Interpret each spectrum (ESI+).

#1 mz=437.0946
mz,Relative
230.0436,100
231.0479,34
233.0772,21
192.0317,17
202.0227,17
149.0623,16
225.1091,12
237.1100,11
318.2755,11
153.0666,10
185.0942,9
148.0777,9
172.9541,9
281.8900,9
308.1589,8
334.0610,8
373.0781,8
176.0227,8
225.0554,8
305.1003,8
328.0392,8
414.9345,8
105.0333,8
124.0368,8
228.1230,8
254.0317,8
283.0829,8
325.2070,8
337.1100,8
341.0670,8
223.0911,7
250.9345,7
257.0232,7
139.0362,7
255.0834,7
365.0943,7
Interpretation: Tentative composition C20H18N2NaO8+. Another ion of the same compound would help confirm this. (p = 0.58). Retention 1.7 min.
Peaks: 105.0333 C7H5O+; 124.0368 C4H7NNaO2+; 139.0362 C5H8NaO3+; 202.0227 C9H7NaO4+•; 230.0436 C12H8NO4+; 283.0829 C17H12N2NaO+; 305.1003 C16H17O6+; 373.0781 C19H14N2NaO5+ (CH2O2 + H2O lost)

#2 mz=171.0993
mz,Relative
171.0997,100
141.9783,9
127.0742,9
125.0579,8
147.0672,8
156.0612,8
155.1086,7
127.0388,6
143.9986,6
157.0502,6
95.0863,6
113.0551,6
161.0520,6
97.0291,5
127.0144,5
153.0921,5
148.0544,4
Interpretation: Tentative composition C7H16NaO3+. Retention 1.8 min.

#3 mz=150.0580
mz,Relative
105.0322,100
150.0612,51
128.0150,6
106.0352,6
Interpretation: Tentative composition C5H12NO2S+. Retention 1.6 min.

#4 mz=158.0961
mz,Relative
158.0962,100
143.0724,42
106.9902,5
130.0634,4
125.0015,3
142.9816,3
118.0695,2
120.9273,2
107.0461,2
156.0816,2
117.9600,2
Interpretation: The ion is C11H12N+. A better scan would help confirm this. (p = 0.97). Retention 1.8 min.
Peaks: 143.0724 C10H9N+•; 158.0962 C11H12N+ precursor

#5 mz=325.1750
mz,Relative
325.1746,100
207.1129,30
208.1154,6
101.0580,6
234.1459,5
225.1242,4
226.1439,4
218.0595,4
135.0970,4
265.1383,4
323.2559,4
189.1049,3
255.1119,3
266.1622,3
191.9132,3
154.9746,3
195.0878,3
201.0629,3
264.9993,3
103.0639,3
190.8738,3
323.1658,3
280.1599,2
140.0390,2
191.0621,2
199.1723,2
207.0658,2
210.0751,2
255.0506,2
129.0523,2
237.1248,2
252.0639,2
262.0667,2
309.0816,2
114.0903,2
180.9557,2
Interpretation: Formula candidates: C16H25N2O5+ 0.09. Retention 1.8 min.

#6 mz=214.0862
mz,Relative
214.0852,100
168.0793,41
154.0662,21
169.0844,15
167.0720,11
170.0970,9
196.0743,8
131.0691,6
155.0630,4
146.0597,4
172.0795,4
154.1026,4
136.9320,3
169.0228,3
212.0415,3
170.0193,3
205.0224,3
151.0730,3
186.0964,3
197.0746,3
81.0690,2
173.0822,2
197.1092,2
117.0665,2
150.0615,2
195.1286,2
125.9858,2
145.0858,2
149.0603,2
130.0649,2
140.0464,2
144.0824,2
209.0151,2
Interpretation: The ion is C13H12NO2+. A better scan would help confirm this. Retention 1.8 min.

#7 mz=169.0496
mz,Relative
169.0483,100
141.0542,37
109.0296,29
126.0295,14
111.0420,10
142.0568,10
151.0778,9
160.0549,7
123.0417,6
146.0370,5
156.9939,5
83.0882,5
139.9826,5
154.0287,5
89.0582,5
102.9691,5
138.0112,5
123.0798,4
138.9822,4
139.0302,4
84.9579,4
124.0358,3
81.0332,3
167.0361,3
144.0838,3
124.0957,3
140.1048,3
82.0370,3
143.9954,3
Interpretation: Likely formula C8H8O4 ([M+H]+, ion C8H9O4+). Retention 1.6 min.

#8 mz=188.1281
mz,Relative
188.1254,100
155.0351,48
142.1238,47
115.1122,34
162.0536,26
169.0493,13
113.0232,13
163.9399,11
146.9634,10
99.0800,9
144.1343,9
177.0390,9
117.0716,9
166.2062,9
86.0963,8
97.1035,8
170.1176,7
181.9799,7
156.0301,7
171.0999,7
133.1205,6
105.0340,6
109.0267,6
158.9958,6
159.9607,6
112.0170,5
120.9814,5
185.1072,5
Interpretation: Neutral losses: H2O to 170.1176. Small ions: 170.1176 C9H16NO2+, 99.0800 C6H11O+, 86.0963 C5H12N+. Retention 1.7 min.

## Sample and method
Organism or sample type: Homo sapiens
MS platform: maXis
Material: feces
Title: Danone fermentation study
